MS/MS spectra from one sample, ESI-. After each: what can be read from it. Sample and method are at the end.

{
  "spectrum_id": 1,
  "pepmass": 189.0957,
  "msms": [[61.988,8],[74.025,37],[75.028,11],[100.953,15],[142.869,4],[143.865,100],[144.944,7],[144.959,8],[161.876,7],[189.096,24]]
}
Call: Ion formula C8H14NO4-; adduct and structure open. The selected precursor is its M+1 isotope peak. The spectrum may be mixed. Elutes at 1.6 min. Collision energy 30.

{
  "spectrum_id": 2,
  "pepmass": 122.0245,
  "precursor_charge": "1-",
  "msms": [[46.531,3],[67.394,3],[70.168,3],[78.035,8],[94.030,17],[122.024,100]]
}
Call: Likely formula C6H5NO2 ([M-H]-, ion C6H4NO2-). Elutes at 2.9 min. Collision energy 30.
Peak formulas, by exact mass: 78.035: C5H4N- loss of CO2; 94.030: C5H4NO- loss of CO; 122.024: C6H4NO2- precursor
Structure candidates for C6H5NO2 [M-H]-, most likely first: Isonicotinic acid, O=C(O)c1ccncc1 0.30; nicotinic acid, O=C(O)c1cccnc1 0.18; Picolinic acid, O=C(O)c1ccccn1 0.14; 1,4-dihydrofuro[3,4-b]pyrrol-6-one, O=C1OCc2cc[nH]c21 0.07; 3,4-dihydrofuro[3,2-b]pyrrol-2-one, O=C1Cc2[nH]ccc2O1 0.06; something else 0.25

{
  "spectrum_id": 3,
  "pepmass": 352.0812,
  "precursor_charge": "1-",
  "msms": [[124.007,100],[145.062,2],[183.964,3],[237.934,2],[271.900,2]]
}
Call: Ranked ion formulas (unconfirmed): C11H18N3O8S- 0.48. Elutes at 0.8 min. Collision energy 30.

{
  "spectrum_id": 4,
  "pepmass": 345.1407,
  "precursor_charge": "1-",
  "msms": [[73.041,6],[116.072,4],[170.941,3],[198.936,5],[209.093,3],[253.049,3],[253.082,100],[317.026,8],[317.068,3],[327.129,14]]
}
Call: Ion formula probably C13H21N4O7-. Elutes at 1.4 min. Collision energy 30.
Peak formulas, by exact mass: 73.041: C2H5N2O-; 116.072: C5H10NO2-; 253.082: C11H13N2O5- loss of C2H8N2O2

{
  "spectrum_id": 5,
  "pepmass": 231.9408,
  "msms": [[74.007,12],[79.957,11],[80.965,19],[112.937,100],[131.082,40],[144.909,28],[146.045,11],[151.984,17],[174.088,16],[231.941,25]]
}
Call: [M-H]- of C3H7NO5S3; a weak lead is 3-(Sulfodisulfanyl)-alanine, NC(CSSS(=O)(=O)O)C(=O)O or something close to it. Elutes at 0.8 min. Collision energy 30.
Peak formulas, by exact mass: 74.007: C2H4NS-; 80.965: HO3S-; 112.937: HO3S2-; 144.909: HO3S3- loss of C3H5NO2; 151.984: C3H6NO2S2- loss of SO3; 231.941: C3H6NO5S3- precursor
Structure candidates for C3H7NO5S3 [M-H]-, most likely first: 3-(Sulfodisulfanyl)-alanine, NC(CSSS(=O)(=O)O)C(=O)O 0.40; something else 0.60

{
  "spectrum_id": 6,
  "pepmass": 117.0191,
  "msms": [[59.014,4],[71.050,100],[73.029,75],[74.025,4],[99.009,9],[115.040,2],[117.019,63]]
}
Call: Ion formula C4H5O4-; adduct and structure open. The spectrum may be mixed. Elutes at 3.0 min. Collision energy 30.

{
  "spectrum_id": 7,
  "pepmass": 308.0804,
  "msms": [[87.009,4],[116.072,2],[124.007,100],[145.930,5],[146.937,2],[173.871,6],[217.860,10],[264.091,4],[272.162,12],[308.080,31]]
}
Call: Likely formula C11H19NO7S ([M-H]-, ion C11H18NO7S-). Elutes at 3.0 min. Collision energy 30.
Peak formulas, by exact mass: 124.007: C2H6NO3S-; 264.091: C10H18NO5S- loss of CO2; 308.080: C11H18NO7S- precursor

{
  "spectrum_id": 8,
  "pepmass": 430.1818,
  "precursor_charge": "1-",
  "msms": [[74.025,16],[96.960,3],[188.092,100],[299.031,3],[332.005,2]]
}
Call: Ranked ion formulas (unconfirmed): C18H28N3O9- 0.45. Elutes at 1.6 min. Collision energy 30.

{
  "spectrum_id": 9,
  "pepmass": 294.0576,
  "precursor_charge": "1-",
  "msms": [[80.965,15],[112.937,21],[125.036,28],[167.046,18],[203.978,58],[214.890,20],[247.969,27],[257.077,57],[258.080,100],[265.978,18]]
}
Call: Ion formula C10H14ClN2O6-; adduct and structure open. The selected precursor is its M+1 isotope peak. Elutes at 1.2 min. Collision energy 30.

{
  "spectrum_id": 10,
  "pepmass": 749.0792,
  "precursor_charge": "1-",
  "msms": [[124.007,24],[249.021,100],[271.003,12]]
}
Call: Ranked ion formulas (unconfirmed): C18H31N4O24P2- 0.53. The first would be C18H32N4O24P2 as [M-H]-. Elutes at 0.6 min. Collision energy 30.

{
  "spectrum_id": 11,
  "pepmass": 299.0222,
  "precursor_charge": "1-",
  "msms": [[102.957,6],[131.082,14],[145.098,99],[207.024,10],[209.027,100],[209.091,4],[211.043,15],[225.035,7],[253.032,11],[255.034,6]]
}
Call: No annotation. Elutes at 0.5 min. Collision energy 30.

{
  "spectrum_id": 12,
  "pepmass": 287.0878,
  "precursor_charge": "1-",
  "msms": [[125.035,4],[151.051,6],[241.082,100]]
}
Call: Ion formula C11H15N2O7-; adduct and structure open. Elutes at 1.7 min. Collision energy 30.
Peak formulas, by exact mass: 151.051: C7H7N2O2-; 241.082: C10H13N2O5- loss of CH2O2

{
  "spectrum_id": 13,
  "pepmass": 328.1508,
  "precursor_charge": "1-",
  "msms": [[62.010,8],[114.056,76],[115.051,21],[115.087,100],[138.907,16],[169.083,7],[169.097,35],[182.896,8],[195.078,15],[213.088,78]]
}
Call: Ion formula probably C14H22N3O6-. Elutes at 1.5 min. Collision energy 30.
Peak formulas, by exact mass: 114.056: C5H8NO2-; 115.051: C4H7N2O2-; 115.087: C5H11N2O-; 169.083: C4H13N2O5-; 169.097: C8H13N2O2-; 195.078: C9H11N2O3-; 213.088: C9H13N2O4-
Structure candidates for C14H23N3O6 [M-H]-, most likely first: Val-Asp-Pro, CC(C)C(N)C(=O)NC(CC(=O)O)C(=O)N1CCCC1C(=O)O 0.16; Asp-Val-Pro, CC(C)C(NC(=O)C(N)CC(=O)O)C(=O)N1CCCC1C(=O)O 0.12; CCCC(N)C(=O)NC(CC(=O)O)C(=O)N1CCCC1C(=O)O (in silico) 0.03; something else 0.69

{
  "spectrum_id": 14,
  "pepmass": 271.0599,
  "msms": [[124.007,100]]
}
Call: Ion formula probably C7H15N2O7S-. Another ion of the same compound would help confirm this. The spectrum may be mixed. Elutes at 0.6 min. Collision energy 30.
Peak formulas, by exact mass: 124.007: C2H6NO3S-

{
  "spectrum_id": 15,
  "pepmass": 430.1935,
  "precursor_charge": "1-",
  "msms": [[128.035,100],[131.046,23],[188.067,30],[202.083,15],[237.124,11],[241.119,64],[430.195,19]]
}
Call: Unassigned. Elutes at 3.0 min. Collision energy 30.

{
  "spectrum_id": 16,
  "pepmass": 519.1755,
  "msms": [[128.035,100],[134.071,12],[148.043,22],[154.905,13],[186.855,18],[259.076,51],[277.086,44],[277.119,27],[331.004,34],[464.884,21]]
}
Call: Ranked ion formulas (unconfirmed): C28H27N2O8- 0.18; C20H31N4O10S- 0.09. Elutes at 1.6 min. Collision energy 30.

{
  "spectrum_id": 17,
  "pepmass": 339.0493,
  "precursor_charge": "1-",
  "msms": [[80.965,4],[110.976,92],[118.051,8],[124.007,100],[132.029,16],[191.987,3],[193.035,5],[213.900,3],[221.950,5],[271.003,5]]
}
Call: Ranked ion formulas (unconfirmed): C10H15N2O9S- 0.43; C12H12N4O6P- 0.17. Elutes at 0.8 min. Collision energy 30.

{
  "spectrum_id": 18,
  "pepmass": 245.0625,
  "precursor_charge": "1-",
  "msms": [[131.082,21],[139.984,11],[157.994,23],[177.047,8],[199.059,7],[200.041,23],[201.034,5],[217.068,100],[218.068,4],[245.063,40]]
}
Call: Neutral losses: CO to 217.068, CH3NO to 200.041. Elutes at 0.5 min. Collision energy 30.

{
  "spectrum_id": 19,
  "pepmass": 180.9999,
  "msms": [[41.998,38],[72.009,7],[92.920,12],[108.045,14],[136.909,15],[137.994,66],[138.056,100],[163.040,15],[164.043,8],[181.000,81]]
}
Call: Neutral losses: HNCO to 137.994. Elutes at 1.2 min. Collision energy 30.

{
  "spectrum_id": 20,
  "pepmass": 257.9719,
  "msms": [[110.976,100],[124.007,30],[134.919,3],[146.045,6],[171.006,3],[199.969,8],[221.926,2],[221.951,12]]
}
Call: Neutral losses: 2 H2O to 221.951. Elutes at 0.8 min. Collision energy 30.

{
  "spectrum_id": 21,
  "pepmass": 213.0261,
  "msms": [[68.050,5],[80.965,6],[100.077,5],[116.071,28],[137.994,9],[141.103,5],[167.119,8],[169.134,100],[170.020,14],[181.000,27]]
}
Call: Ion formula C6H5N4O5-; adduct and structure open. Another ion of the same compound would help confirm this. The spectrum may be mixed. Elutes at 1.1 min. Collision energy 30.

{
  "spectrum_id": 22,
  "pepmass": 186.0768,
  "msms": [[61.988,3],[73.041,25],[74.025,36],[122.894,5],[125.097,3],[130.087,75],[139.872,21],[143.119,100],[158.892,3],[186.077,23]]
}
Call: Likely formula C8H13NO4 ([M-H]-, ion C8H12NO4-). Some main peaks are unassigned, so the spectrum may be mixed. Elutes at 2.1 min. Collision energy 30.

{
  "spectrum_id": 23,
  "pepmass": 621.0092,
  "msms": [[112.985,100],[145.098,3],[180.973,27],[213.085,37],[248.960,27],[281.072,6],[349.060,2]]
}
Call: Likely inorganic or metal-containing ion. Elutes at 0.6 min. Collision energy 30.

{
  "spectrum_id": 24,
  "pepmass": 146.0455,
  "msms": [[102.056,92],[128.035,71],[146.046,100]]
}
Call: [M-H]- of C5H9NO4; probably glutamic acid, NC(CCC(=O)O)C(=O)O or a near isomer. Elutes at 0.6 min. Collision energy 30.
Peak formulas, by exact mass: 102.056: C4H8NO2- loss of CO2; 128.035: C5H6NO3- loss of H2O; 146.046: C5H8NO4- precursor
Structure candidates for C5H9NO4 [M-H]-, most likely first: glutamic acid, NC(CCC(=O)O)C(=O)O 0.48; something else 0.52

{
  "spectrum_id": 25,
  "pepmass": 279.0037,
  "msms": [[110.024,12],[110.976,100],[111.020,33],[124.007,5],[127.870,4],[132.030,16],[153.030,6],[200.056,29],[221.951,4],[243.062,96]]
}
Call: No confident match or formula. The spectrum may be mixed. Elutes at 0.7 min. Collision energy 30.

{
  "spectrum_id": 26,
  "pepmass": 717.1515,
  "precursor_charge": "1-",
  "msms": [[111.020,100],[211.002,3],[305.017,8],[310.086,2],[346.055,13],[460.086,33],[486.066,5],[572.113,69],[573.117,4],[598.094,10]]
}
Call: [M-H]- of C24H31N8O16P; a weak lead is CC(O)C(NC(=O)Nc1ncnc2c1ncn2C1OC(COP(=O)(O)OCC2OC(n3ccc(=O)[nH]c3=O)C(O)C2O)C(O)C1O)C(=O)O or something close to it. Elutes at 3.0 min. Collision energy 30.
Peak formulas, by exact mass: 111.020: C4H3N2O2-; 305.017: C9H10N2O8P-; 598.094: C20H21N7O13P-
Structure candidates for C24H31N8O16P [M-H]-, most likely first: CC(O)C(NC(=O)Nc1ncnc2c1ncn2C1OC(COP(=O)(O)OCC2OC(n3ccc(=O)[nH]c3=O)C(O)C2O)C(O)C1O)C(=O)O 0.39; CC(O)C(NC(=O)Nc1ncnc2c1ncn2C1OC(COP(=O)(O)OC2C(O)C(CO)OC2n2ccc(O)nc2=O)C(O)C1O)C(=O)O (in silico) 0.07; something else 0.54

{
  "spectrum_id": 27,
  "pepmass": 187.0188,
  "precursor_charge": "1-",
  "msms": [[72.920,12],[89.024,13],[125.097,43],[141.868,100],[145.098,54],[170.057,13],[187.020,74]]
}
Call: Not annotated. Elutes at 0.7 min. Collision energy 30.

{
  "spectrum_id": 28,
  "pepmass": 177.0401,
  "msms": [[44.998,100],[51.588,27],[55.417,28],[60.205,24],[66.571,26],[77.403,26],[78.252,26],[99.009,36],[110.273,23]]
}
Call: Ion formula C6H9O6-; adduct and structure open. Some main peaks are unassigned, so the spectrum may be mixed. Elutes at 2.9 min. Collision energy 30.

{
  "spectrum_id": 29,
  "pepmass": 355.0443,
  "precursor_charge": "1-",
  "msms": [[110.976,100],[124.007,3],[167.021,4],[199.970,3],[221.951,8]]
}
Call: Likely inorganic or metal-containing ion. Elutes at 0.7 min. Collision energy 30.

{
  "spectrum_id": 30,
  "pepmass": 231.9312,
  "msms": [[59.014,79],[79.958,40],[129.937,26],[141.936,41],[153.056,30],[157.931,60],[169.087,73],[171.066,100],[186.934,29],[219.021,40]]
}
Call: Likely inorganic or metal-containing ion. Elutes at 3.0 min. Collision energy 30.

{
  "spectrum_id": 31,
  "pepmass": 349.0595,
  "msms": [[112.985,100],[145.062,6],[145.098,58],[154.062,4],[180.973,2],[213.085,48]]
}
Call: Not annotated. Elutes at 0.6 min. Collision energy 30.

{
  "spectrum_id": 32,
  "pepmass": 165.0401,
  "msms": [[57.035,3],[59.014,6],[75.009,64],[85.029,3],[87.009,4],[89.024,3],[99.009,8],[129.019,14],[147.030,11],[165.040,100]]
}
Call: Likely Xylonic acid, O=C(O)C(O)C(O)C(O)CO (C5H10O6, [M-H]-). Likely class: Organooxygen compounds. Elutes at 0.6 min. Collision energy 30.
Peak formulas, by exact mass: 57.035: C3H5O-; 59.014: C2H3O2- acetate or sugar cross-ring ion; 75.009: C2H3O3- loss of C3H6O3; 85.029: C4H5O2- loss of CH4O4; 87.009: C3H3O3- loss of C2H6O3; 89.024: C3H5O3- loss of C2H4O3; 99.009: C4H3O3- loss of CH6O3; 129.019: C5H5O4- loss of 2 H2O; 147.030: C5H7O5- loss of H2O; 165.040: C5H9O6- precursor
Structure candidates for C5H10O6 [M-H]-, most likely first: Xylonic acid, O=C(O)C(O)C(O)C(O)CO 0.79; something else 0.21

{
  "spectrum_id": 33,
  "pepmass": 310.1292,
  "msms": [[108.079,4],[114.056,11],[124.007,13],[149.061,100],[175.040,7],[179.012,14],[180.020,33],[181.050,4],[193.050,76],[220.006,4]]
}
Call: Likely formula C15H21NO6 ([M-H]-, ion C15H20NO6-). The spectrum may be mixed. Elutes at 3.0 min. Collision energy 30.
Peak formulas, by exact mass: 114.056: C5H8NO2-; 149.061: C9H9O2-; 175.040: C10H7O3-; 193.050: C10H9O4-

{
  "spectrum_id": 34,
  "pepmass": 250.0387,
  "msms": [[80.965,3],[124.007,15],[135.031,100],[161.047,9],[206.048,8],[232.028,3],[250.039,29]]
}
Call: Ion formula probably C8H12NO6S-. Elutes at 1.1 min. Collision energy 30.

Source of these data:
Organism or sample type: Mus musculus
Instrument: Thermo Orbitrap Exploris 120
Study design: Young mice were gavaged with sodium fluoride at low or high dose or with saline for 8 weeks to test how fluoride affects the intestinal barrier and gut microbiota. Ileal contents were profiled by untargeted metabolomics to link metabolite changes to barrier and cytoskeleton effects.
Treatment: saline control (gavage)
Material: ileal contents
Time: 8 weeks
Strain: C57BL/6J
Dose: 0 mg/kg
Extract: 80% methanol-water
Title: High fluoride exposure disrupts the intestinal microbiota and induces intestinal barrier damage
